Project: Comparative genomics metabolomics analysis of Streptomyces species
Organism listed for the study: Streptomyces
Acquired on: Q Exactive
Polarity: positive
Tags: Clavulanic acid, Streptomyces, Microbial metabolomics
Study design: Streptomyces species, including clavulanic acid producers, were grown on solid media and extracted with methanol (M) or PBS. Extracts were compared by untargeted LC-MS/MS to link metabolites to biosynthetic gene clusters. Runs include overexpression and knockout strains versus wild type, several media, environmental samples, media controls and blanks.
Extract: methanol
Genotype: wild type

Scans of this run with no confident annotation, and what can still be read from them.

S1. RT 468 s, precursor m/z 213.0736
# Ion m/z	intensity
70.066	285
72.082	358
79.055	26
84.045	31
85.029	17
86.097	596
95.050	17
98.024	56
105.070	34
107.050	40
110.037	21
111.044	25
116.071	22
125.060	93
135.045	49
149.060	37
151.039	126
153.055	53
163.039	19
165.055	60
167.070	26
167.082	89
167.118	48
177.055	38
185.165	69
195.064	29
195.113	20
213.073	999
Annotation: By mass alone: 167.082 C8H11N2O2+, 84.045 C4H6NO+, 70.066 C4H8N+. Possible markers: 70.066 (proline immonium).

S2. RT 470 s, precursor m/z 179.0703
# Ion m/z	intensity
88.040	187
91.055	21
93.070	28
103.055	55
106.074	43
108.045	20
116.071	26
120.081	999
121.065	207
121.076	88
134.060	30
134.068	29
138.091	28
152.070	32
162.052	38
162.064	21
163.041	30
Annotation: By mass alone: 121.076 C7H9N2+, 121.065 C8H9O+, 103.055 C8H7+.

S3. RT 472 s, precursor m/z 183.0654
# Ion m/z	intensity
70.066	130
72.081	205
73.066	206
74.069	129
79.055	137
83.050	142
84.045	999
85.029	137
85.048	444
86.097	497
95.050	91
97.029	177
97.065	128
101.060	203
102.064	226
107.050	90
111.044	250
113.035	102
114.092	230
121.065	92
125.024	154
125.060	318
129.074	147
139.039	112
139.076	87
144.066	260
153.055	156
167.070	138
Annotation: Neutral losses: CH2O to 153.055, C3H2O3 to 97.065. By mass alone: 153.055 C8H9O3+, 139.039 C7H7O3+, 125.060 C7H9O2+, 125.024 C6H5O3+, 121.065 C8H9O+, 113.035 C4H5N2O2+, 111.044 C6H7O2+, 107.050 C7H7O+, 101.060 C5H9O2+, 97.065 C6H9O+, 97.029 C5H5O2+, 95.050 C6H7O+, 85.029 C4H5O2+, 83.050 C5H7O+, 79.055 C6H7+, 73.066 C4H9O+.

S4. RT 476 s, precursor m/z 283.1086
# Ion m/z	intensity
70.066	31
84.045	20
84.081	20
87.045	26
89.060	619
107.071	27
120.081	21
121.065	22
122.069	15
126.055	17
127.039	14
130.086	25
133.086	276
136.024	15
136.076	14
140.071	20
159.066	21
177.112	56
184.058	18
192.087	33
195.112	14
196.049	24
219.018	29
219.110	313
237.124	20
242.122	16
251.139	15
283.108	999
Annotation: Ion C16H15N2O3+, likely [M+H]+ of C16H14N2O3; structure open. This scan alone may not settle the call.
Annotated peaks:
  70.066 = C4H8N+
  87.045 = C4H7O2+ loss of C12H8N2O
  283.108 = C16H15N2O3+ (precursor)

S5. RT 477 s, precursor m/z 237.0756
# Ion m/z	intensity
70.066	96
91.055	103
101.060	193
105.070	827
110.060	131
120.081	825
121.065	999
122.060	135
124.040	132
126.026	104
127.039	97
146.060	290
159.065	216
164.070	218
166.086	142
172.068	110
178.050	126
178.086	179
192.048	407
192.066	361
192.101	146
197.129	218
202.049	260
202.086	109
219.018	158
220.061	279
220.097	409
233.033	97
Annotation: By mass alone: 159.065 C7H11O4+, 127.039 C6H7O3+, 121.065 C8H9O+, 105.070 C8H9+, 101.060 C5H9O2+, 91.055 C7H7+.

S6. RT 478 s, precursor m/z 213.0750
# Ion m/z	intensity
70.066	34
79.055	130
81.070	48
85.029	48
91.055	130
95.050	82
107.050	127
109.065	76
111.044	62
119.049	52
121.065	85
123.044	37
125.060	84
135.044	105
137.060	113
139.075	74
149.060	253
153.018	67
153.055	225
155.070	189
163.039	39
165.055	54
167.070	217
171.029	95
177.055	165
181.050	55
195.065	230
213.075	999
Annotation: Neutral losses: H2O to 195.065, CH2O2 to 167.070, C2H4O2 to 153.055, CH2O2 + H2O to 149.060. By mass alone: 155.070 C8H11O3+, 153.055 C8H9O3+, 125.060 C7H9O2+, 123.044 C7H7O2+, 121.065 C8H9O+, 111.044 C6H7O2+, 109.065 C7H9O+, 107.050 C7H7O+, 95.050 C6H7O+, 91.055 C7H7+, 85.029 C4H5O2+, 81.070 C6H9+, 79.055 C6H7+, 70.066 C4H8N+. Possible markers: 91.055 (benzyl or tropylium).

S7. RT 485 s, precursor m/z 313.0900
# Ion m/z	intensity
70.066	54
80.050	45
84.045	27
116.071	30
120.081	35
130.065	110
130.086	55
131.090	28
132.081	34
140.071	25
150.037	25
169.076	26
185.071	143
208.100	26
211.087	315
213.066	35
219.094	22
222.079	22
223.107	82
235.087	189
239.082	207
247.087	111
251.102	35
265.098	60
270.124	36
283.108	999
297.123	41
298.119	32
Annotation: By mass alone: 130.086 C6H12NO2+, 130.065 C9H8N+, 70.066 C4H8N+.

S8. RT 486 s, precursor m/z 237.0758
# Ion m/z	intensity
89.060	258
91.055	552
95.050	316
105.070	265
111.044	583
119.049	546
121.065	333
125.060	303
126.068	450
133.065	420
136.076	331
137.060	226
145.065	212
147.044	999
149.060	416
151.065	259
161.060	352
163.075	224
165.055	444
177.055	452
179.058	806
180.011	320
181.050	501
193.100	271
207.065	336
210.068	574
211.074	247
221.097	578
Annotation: Neutral losses: CH2O to 207.065, C2H4O2 to 177.055, C2H2O3 to 163.075. By mass alone: 125.060 C7H9O2+, 121.065 C8H9O+, 111.044 C6H7O2+, 105.070 C8H9+, 95.050 C6H7O+, 91.055 C7H7+, 89.060 C4H9O2+. Possible markers: 91.055 (benzyl or tropylium), 89.060 (polyethylene glycol unit).

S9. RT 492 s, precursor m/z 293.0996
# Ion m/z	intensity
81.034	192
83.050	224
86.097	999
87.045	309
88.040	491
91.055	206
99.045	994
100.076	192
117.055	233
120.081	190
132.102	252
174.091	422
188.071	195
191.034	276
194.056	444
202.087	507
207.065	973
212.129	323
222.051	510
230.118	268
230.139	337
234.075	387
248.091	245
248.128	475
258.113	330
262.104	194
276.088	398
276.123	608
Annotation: By mass alone: 132.102 C6H14NO2+, 120.081 C8H10N+, 117.055 C5H9O3+, 100.076 C5H10NO+, 99.045 C5H7O2+, 91.055 C7H7+, 88.040 C3H6NO2+, 87.045 C4H7O2+, 86.097 C5H12N+, 83.050 C5H7O+, 81.034 C5H5O+. Possible markers: 120.081 (phenylalanine immonium), 91.055 (benzyl or tropylium), 86.097 (leucine or isoleucine immonium).

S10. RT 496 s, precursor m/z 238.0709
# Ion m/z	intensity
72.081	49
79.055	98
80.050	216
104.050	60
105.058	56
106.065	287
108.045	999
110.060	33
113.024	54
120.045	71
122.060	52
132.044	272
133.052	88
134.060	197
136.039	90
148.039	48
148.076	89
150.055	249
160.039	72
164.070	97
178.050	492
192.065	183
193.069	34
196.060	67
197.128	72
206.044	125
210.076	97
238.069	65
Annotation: Ion C11H12NO5+, likely [M+H]+ of C11H11NO5; structure open.
Annotated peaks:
  79.055 = C6H7+ loss of C5H5NO5
  80.050 = C5H6N+ loss of C6H6O5
  104.050 = C7H6N+ loss of C4H6O5
  106.065 = C7H8N+ loss of C4H4O5
  108.045 = C6H6NO+ loss of C5H6O4
  113.024 = C5H5O3+ loss of C6H7NO2
  120.045 = C7H6NO+ loss of C4H6O4
  122.060 = C7H8NO+ loss of C4H4O4
  132.044 = C8H6NO+ loss of C3H6O4
  134.060 = C8H8NO+ loss of C3H4O4
  136.039 = C7H6NO2+ loss of C4H6O3
  148.039 = C8H6NO2+ loss of C3H6O3
  148.076 = C9H10NO+ loss of C2H2O4
  150.055 = C8H8NO2+ loss of C3H4O3
  160.039 = C9H6NO2+ loss of C2H6O3
  164.070 = C9H10NO2+ loss of C2H2O3
  178.050 = C9H8NO3+ loss of C2H4O2
  192.065 = C10H10NO3+ loss of CH2O2
  196.060 = C9H10NO4+ loss of C2H2O
  206.044 = C10H8NO4+ loss of CH4O
  210.076 = C10H12NO4+ loss of CO
  238.069 = C11H12NO5+ (precursor)

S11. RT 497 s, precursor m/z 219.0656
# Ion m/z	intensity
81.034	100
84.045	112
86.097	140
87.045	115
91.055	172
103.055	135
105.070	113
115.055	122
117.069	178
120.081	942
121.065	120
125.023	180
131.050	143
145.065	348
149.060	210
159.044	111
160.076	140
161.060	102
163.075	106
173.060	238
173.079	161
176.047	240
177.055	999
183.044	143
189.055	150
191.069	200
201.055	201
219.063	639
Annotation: Neutral losses: H2O to 201.055, C2H2O to 177.055, CH2O2 to 173.060, C2H2O3 to 145.065. By mass alone: 125.023 C6H5O3+, 121.065 C8H9O+, 115.055 C9H7+, 105.070 C8H9+, 103.055 C8H7+, 91.055 C7H7+, 87.045 C4H7O2+, 86.097 C5H12N+, 84.045 C4H6NO+, 81.034 C5H5O+. Possible markers: 91.055 (benzyl or tropylium).

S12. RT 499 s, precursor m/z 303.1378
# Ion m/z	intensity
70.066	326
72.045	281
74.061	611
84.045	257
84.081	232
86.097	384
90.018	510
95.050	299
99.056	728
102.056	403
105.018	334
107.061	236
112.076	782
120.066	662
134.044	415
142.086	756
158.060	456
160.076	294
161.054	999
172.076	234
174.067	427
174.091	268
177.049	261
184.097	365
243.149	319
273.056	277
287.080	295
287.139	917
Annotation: Ion C13H23N2O4S+, likely [M+H]+ of C13H22N2O4S; structure open. This scan alone may not settle the call.
Annotated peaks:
  70.066 = C4H8N+
  72.045 = C3H6NO+
  74.061 = C3H8NO+
  84.045 = C4H6NO+
  84.081 = C5H10N+
  86.097 = C5H12N+
  90.018 = C2H4NO3+
  95.050 = C6H7O+
  99.056 = C4H7N2O+
  102.056 = C4H8NO2+
  107.061 = C6H7N2+ loss of C7H16O4S
  112.076 = C6H10NO+ loss of C7H13NO3S
  120.066 = C4H10NO3+ loss of C9H13NOS
  142.086 = C7H12NO2+ loss of C6H11NO2S
  158.060 = C10H8NO+ loss of C3H15NO3S
  160.076 = C10H10NO+ loss of C3H13NO3S
  172.076 = C11H10NO+ loss of C2H13NO3S
  174.067 = C11H10O2+•
  174.091 = C11H12NO+ loss of C2H11NO3S
  184.097 = C9H14NO3+ loss of C4H9NOS

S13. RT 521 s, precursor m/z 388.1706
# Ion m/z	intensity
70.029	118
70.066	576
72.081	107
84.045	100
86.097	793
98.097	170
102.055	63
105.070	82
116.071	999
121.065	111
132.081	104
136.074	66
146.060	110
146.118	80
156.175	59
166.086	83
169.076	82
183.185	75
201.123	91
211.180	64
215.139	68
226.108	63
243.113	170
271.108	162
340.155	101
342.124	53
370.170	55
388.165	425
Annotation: Ion C16H26N3O8+, likely [M+H]+ of C16H25N3O8; structure open. Likely class: Carboxylic acids and derivatives. This scan alone may not settle the call.
Annotated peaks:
  70.029 = C3H4NO+
  70.066 = C4H8N+
  72.081 = C4H10N+
  84.045 = C4H6NO+
  86.097 = C5H12N+
  98.097 = C6H12N+
  102.055 = C4H8NO2+
  105.070 = C8H9+
  116.071 = C5H10NO2+
  121.065 = C8H9O+
  132.081 = C9H10N+
  146.060 = C9H8NO+
  146.118 = C7H16NO2+
  156.175 = C10H22N+
  166.086 = C9H12NO2+
  169.076 = C11H9N2+
  183.185 = C11H23N2+
  201.123 = C9H17N2O3+ loss of C7H9NO5
  211.180 = C12H23N2O+ loss of C4H3NO7
  215.139 = C10H19N2O3+ loss of C6H7NO5
  226.108 = C11H16NO4+ loss of C5H10N2O4
  243.113 = C14H15N2O2+ loss of C2H11NO6
  271.108 = C15H15N2O3+ loss of CH11NO5

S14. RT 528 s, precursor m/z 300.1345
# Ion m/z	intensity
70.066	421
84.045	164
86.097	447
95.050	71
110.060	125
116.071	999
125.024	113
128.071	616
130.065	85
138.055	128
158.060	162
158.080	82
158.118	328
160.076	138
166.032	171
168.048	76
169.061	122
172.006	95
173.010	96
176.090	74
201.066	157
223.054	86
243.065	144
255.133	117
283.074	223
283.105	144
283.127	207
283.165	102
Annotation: Ion C16H18N3O3+, likely [M+H]+ of C16H17N3O3; structure open. This scan alone may not settle the call.
Annotated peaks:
  70.066 = C4H8N+
  84.045 = C4H6NO+
  86.097 = C5H12N+
  95.050 = C6H7O+
  110.060 = C6H8NO+ loss of C10H10N2O2
  116.071 = C5H10NO2+ loss of C11H8N2O
  125.024 = C6H5O3+ loss of C10H13N3
  128.071 = C6H10NO2+ loss of C10H8N2O
  130.065 = C9H8N+ loss of C7H10N2O3
  138.055 = C7H8NO2+ loss of C9H10N2O
  158.060 = C10H8NO+ loss of C6H10N2O2
  160.076 = C10H10NO+ loss of C6H8N2O2
  169.061 = C7H9N2O3+ loss of C9H9N
  201.066 = C11H9N2O2+ loss of C5H9NO
  243.065 = C12H9N3O3+•

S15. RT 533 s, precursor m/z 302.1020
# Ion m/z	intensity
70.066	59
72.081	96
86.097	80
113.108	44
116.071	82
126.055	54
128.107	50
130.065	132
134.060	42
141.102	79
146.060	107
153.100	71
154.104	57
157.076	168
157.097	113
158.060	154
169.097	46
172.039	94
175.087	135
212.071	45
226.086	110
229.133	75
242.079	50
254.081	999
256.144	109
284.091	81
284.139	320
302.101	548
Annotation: By mass alone: 157.076 C10H9N2+, 130.065 C9H8N+, 128.107 C7H14NO+, 126.055 C6H8NO2+, 116.071 C5H10NO2+, 86.097 C5H12N+, 72.081 C4H10N+, 70.066 C4H8N+.

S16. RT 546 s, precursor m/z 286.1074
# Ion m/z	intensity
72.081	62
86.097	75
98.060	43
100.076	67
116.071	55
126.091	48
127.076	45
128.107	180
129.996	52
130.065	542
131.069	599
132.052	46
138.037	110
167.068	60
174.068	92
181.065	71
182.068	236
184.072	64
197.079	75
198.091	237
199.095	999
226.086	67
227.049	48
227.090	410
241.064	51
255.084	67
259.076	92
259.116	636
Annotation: By mass alone: 130.065 C9H8N+, 128.107 C7H14NO+, 116.071 C5H10NO2+, 100.076 C5H10NO+, 86.097 C5H12N+, 72.081 C4H10N+. Possible markers: 130.065 (indole methylene).

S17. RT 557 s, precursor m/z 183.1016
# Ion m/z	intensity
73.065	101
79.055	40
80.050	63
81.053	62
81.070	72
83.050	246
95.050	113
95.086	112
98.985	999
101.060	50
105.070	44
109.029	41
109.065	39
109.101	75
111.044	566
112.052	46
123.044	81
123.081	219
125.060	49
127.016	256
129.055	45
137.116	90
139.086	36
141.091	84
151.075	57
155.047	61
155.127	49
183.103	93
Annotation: Ion formula C10H15O3+; adduct and structure open.
Annotated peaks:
  73.065 = C4H9O+ loss of C6H6O2
  81.070 = C6H9+ loss of C4H6O3
  83.050 = C5H7O+ loss of C5H8O2
  95.050 = C6H7O+ loss of C4H8O2
  95.086 = C7H11+ loss of C3H4O3
  101.060 = C5H9O2+ loss of C5H6O
  105.070 = C8H9+ loss of C2H6O3
  109.029 = C6H5O2+ loss of C4H10O
  109.101 = C8H13+ loss of C2H2O3
  111.044 = C6H7O2+ loss of C4H8O
  123.044 = C7H7O2+ loss of C3H8O
  123.081 = C8H11O+ loss of C2H4O2
  125.060 = C7H9O2+ loss of C3H6O
  129.055 = C6H9O3+ loss of C4H6
  141.091 = C8H13O2+ loss of C2H2O
  151.075 = C9H11O2+ loss of CH4O
  183.103 = C10H15O3+ (precursor)

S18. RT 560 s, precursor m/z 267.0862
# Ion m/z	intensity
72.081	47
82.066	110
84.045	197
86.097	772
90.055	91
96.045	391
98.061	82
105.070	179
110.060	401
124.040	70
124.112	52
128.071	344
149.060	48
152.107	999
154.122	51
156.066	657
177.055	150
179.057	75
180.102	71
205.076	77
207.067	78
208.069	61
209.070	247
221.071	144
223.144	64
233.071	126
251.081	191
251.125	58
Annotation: By mass alone: 156.066 C7H10NO3+, 128.071 C6H10NO2+, 124.040 C6H6NO2+, 110.060 C6H8NO+, 105.070 C8H9+, 98.061 C5H8NO+, 96.045 C5H6NO+, 90.055 C3H8NO2+, 86.097 C5H12N+, 84.045 C4H6NO+, 82.066 C5H8N+. Possible markers: 86.097 (leucine or isoleucine immonium), 84.045 (glutamate or glutamine fragment).

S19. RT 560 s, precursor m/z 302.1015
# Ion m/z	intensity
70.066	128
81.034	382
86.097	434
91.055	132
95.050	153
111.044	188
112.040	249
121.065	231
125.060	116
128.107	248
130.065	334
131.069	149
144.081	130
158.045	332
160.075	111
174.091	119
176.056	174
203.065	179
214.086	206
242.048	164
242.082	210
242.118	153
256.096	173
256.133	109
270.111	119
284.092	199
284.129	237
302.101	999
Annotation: Neutral losses: H2O to 284.092, CH2O2 to 256.096, C2H4O2 to 242.082. Formula candidates: C16H16NO5+ (73% of fragment height). The first would be C16H15NO5 as [M+H]+. Assuming C16H16NO5+: main product ions: 284.092 C16H14NO4+, 242.082 C14H12NO3+, 176.056 C6H10NO5+, 160.075 C10H10NO+, 158.045 C6H8NO4+, 144.081 C10H10N+, 130.065 C9H8N+, 125.060 C7H9O2+, 121.065 C8H9O+, 112.040 C5H6NO2+, 111.044 C6H7O2+, 95.050 C6H7O+, 91.055 C7H7+, 81.034 C5H5O+, 70.066 C4H8N+.
